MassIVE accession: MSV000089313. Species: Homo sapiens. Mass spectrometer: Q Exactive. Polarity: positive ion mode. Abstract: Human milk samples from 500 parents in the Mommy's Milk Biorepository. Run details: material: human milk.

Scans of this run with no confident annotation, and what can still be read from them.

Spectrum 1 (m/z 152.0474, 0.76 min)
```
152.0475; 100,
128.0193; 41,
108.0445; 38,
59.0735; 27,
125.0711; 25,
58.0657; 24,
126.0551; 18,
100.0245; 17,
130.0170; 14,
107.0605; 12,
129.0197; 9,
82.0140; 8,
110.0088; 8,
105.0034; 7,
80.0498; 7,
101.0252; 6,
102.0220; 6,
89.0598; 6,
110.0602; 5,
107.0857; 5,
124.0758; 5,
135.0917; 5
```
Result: Best ion formula, uncertain: C6H11KNO+. This ion alone may not settle the call.

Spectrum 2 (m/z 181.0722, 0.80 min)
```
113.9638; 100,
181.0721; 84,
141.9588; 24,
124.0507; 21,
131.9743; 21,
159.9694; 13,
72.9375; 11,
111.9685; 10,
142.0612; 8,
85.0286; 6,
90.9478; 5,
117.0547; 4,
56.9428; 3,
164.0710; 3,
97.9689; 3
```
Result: Composition C7H9N4O2+; not identified further. Much of the strong signal is not assigned to this ion.

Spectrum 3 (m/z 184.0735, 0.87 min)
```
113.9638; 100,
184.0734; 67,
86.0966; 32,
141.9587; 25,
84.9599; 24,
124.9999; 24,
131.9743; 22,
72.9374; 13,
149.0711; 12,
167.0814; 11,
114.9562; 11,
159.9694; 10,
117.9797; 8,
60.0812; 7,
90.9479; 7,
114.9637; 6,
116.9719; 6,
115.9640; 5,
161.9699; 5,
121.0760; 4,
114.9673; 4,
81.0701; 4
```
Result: Composition C5H15NO4P+; not identified further. Much of the strong signal is not assigned to this ion.

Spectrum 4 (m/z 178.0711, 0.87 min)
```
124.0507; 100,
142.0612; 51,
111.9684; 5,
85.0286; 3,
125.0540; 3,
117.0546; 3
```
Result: Best ion formula, uncertain: C6H12NO5+. A better scan would help confirm this. Much of the strong signal is not assigned to this ion.

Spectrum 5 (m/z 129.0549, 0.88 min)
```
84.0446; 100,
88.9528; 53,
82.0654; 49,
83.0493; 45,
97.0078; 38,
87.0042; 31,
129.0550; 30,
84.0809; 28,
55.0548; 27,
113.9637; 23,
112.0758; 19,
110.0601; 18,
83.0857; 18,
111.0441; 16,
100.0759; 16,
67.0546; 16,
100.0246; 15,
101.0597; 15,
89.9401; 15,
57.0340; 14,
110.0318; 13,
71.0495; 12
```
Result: Mass differences fit H2O to 111.0441, CO to 101.0597, CH2O2 to 83.0493, C2H2O3 to 55.0548. Small ions: 111.0441 C6H7O2+, 101.0597 C5H9O2+, 84.0446 C4H6NO+, 83.0493 C5H7O+, 71.0495 C4H7O+, 67.0546 C5H7+, 55.0548 C4H7+. Possible markers: 84.0446 (glutamate or glutamine fragment). Formula: undetermined. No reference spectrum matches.

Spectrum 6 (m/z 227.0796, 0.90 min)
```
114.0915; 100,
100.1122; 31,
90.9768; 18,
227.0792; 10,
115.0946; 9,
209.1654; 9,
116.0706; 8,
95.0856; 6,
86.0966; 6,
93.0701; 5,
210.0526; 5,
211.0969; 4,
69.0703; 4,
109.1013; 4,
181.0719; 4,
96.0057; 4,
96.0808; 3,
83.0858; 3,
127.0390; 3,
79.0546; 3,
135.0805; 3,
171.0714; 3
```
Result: Best ion formula, uncertain: C11H12N2NaO2+. The call may need more than this one scan.

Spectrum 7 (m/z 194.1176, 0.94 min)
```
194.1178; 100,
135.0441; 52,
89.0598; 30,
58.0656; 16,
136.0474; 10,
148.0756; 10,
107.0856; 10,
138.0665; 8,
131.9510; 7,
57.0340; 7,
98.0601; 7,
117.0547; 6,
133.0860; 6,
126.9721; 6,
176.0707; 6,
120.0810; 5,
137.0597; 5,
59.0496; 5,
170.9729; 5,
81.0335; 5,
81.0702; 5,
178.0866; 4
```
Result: Likely formula C11H15NO2 ([M+H]+, ion C11H16NO2+).
Peak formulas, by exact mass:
  57.0340 = C3H5O+
  58.0656 = C3H8N+
  59.0496 = C3H7O+
  81.0335 = C5H5O+
  81.0702 = C6H9+
  98.0601 = C5H8NO+
  107.0856 = C8H11+
  120.0810 = C8H10N+
  135.0441 = C8H7O2+
  137.0597 = C8H9O2+
  148.0756 = C9H10NO+
  178.0866 = C10H12NO2+
  194.1178 = C11H16NO2+ (precursor)

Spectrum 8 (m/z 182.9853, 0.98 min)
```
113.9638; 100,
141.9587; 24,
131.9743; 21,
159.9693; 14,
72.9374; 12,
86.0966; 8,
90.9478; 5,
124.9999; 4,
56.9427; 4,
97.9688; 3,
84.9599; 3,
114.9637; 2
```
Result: Reads as inorganic or metal-containing ion.

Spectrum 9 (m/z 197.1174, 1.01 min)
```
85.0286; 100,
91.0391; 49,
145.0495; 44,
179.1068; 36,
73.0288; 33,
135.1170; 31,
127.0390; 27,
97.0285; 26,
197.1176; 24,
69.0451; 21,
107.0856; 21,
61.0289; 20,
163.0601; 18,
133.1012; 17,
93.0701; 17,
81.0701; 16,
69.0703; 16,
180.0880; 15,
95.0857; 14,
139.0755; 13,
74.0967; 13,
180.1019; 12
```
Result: Mass differences fit H2O to 179.1068, CH2O2 + H2O to 133.1012. Small ions: 139.0755 C8H11O2+, 135.1170 C10H15+, 133.1012 C10H13+, 127.0390 C6H7O3+, 107.0856 C8H11+, 97.0285 C5H5O2+, 95.0857 C7H11+, 93.0701 C7H9+, 91.0391 C3H7O3+, 85.0286 C4H5O2+, 81.0701 C6H9+, 74.0967 C4H12N+, 73.0288 C3H5O2+, 69.0703 C5H9+, 61.0289 C2H5O2+. Formula: undetermined. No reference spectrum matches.

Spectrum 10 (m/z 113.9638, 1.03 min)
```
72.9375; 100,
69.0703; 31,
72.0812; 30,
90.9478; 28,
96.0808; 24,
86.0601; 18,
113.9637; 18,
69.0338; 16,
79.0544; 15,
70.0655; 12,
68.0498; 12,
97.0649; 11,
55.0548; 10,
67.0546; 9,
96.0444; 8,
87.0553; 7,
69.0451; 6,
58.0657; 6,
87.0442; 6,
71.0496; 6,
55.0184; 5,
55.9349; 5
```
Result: Likely iron adduct ion: FeC2H4NO+. A better scan would help confirm this.

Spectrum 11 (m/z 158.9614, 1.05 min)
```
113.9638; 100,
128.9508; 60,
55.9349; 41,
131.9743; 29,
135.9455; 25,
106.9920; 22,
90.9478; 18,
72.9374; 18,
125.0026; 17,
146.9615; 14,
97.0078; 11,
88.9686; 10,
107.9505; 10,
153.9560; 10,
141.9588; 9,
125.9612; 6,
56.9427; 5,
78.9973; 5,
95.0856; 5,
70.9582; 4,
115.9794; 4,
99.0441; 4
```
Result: Reads as inorganic or metal-containing ion.

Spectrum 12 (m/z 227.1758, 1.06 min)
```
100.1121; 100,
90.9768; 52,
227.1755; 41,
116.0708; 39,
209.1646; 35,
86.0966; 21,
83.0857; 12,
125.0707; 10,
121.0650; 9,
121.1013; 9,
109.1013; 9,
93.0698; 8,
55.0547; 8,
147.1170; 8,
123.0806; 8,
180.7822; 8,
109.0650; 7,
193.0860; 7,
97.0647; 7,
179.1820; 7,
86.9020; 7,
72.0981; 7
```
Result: Likely formula C12H22N2O2 ([M+H]+, ion C12H23N2O2+).
Candidates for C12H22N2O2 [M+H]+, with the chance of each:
  1,8-diazacyclotetradecane-2,7-dione, O=C1CCCCC(=O)NCCCCCCN1: 6%
  Cyclo(L-leucyl-leucyl), CC(C)CC1NC(=O)C(CC(C)C)NC1=O: 5%
  other: 89%
Peak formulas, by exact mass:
  55.0547 = C4H7+
  83.0857 = C6H11+
  86.0966 = C5H12N+
  93.0698 = C7H9+
  97.0647 = C6H9O+
  100.1121 = C6H14N+
  109.0650 = C7H9O+
  109.1013 = C8H13+
  116.0708 = C5H10NO2+
  121.0650 = C8H9O+
  121.1013 = C9H13+
  123.0806 = C8H11O+
  125.0707 = C6H9N2O+
  147.1170 = C11H15+
  209.1646 = C12H21N2O+
  227.1755 = C12H23N2O2+ (precursor)

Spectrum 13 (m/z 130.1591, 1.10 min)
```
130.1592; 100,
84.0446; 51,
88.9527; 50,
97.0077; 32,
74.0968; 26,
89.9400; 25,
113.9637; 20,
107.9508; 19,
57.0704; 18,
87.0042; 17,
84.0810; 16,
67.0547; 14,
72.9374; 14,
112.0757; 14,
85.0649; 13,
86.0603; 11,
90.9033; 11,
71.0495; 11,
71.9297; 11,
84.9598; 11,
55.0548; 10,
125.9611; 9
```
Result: Composition C8H20N+; not identified further. A better scan would help confirm this. Much of the strong signal is not assigned to this ion.

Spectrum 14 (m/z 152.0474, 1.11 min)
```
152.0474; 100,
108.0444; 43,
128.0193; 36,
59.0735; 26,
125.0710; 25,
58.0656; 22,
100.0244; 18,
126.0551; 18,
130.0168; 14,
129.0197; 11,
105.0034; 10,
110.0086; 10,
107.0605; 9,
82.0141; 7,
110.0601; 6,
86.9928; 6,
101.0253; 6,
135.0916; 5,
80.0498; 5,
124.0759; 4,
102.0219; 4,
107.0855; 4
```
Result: Best ion formula, uncertain: C6H11KNO+. This ion alone may not settle the call.

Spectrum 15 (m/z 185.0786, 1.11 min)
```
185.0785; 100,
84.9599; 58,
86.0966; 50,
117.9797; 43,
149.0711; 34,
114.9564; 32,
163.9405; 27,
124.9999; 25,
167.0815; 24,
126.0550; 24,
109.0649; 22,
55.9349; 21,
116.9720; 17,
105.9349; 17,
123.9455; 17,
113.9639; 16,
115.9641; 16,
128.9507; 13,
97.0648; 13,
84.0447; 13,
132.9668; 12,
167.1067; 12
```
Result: Small ions: 126.0550 C6H8NO2+. Formula: undetermined. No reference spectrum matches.
